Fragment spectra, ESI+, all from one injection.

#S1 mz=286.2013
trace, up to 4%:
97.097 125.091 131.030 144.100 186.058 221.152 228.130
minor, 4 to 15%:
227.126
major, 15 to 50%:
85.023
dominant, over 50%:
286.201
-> Composition C15H28NO4+; not identified further. RT 174 s.

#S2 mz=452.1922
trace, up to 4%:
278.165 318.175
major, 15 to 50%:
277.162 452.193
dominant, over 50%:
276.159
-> Ion C22H30NO9+, likely [M+H]+ of C22H29NO9; structure open. RT 171 s.
Fragment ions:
276.159 C16H22NO3+
452.193 C22H30NO9+ (precursor)

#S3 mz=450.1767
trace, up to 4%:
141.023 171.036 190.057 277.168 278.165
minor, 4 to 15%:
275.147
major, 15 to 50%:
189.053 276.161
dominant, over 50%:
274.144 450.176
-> Ion C22H28NO9+, likely [M+H]+ of C22H27NO9; structure open. RT 173 s.
Possible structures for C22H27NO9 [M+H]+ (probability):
0.28 O=C(O)C1OC(Oc2cc(C=CC=CC(=O)N3CCCCC3)ccc2O)C(O)C(O)C1O
0.09 O=C(O)C1OC(Oc2ccc(C=CC=CC(=O)N3CCCCC3)cc2O)C(O)C(O)C1O (in silico)
0.63 not listed
Fragment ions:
189.053 C11H9O3+
274.144 C16H20NO3+
276.161 C16H22NO3+
450.176 C22H28NO9+ (precursor)

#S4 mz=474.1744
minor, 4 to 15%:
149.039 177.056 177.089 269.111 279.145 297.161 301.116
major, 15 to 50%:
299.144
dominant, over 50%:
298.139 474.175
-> Ion C22H29NNaO9+, likely [M+Na]+ of C22H29NO9; structure open. Another ion of the same compound would help confirm this. RT 172 s.
Fragment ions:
269.111 C15H18NaO3+
298.139 C16H21NNaO3+
474.175 C22H29NNaO9+ (precursor)

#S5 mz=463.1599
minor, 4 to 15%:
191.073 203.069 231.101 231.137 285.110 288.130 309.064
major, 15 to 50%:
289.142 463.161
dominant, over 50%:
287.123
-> Ion formula probably C21H28NaO10+. This scan alone may not settle the call. RT 168 s.
Fragment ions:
231.101 C14H15O3+
231.137 C15H19O2+
287.123 C15H20NaO4+

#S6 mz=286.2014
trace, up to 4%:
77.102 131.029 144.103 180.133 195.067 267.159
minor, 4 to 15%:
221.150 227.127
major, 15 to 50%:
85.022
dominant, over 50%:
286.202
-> Composition C15H28NO4+; not identified further. This scan alone may not settle the call. RT 175 s.

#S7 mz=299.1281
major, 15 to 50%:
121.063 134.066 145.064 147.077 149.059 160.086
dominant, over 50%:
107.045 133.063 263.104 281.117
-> [M+H]+ of C18H18O4; best candidate, uncertain: Enterolactone, O=C1OCC(Cc2cccc(O)c2)C1Cc1cccc(O)c1. Class: Furanoid lignans. RT 174 s.
Possible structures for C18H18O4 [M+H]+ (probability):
0.56 Enterolactone, O=C1OCC(Cc2cccc(O)c2)C1Cc1cccc(O)c1
0.04 3,4-bis[(4-hydroxyphenyl)methyl]oxolan-2-one, O=C1OCC(Cc2ccc(O)cc2)C1Cc1ccc(O)cc1
0.03 O=C1OCC(Cc2ccccc2O)C1Cc1cccc(O)c1 (in silico)
0.37 not listed
Fragment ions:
121.063 C8H9O+
133.063 C9H9O+
145.064 C10H9O+
149.059 C9H9O2+
263.104 C18H15O2+
281.117 C18H17O3+

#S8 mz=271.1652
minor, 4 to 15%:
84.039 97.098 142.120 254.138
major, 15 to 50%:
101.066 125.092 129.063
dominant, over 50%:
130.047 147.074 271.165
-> Composition C13H23N2O4+; not identified further. This scan alone may not settle the call. RT 168 s.

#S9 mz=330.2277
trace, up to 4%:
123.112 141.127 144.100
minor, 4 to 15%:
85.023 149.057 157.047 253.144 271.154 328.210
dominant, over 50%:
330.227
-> Ion formula probably C17H32NO5+. RT 171 s.

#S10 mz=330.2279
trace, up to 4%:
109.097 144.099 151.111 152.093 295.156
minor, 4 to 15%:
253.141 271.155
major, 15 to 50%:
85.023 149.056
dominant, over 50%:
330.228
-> Ion formula probably C17H32NO5+. RT 173 s.

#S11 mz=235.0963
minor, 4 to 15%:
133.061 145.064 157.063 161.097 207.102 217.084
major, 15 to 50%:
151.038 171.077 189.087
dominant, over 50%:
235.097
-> Composition C13H15O4+; not identified further. RT 169 s.

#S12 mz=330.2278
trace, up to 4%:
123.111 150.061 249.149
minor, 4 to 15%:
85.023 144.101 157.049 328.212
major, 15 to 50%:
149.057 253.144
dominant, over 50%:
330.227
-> Composition C17H32NO5+; not identified further. This scan alone may not settle the call. RT 172 s.

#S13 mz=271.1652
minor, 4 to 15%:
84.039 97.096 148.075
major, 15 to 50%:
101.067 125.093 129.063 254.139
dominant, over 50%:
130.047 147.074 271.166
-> Composition C13H23N2O4+; not identified further. This scan alone may not settle the call. Much of the strong signal is not assigned to this ion. RT 169 s.

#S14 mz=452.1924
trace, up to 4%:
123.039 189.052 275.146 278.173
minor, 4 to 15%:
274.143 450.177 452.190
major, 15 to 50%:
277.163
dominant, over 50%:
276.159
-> Ion C22H30NO9+, likely [M+H]+ of C22H29NO9; structure open. Class: Organooxygen compounds. RT 175 s.
Fragment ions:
274.143 C16H20NO3+
276.159 C16H22NO3+
452.190 C22H30NO9+ (precursor)

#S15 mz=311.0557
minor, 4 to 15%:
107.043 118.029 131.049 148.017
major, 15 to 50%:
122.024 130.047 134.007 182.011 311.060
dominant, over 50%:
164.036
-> Precursor loses C5H7NO3 to 182.011. RT 175 s.

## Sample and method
Organism or sample type: Homo sapiens
Instrument: maXis
Run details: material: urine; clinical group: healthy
Project: DrugMetabolism
Accession: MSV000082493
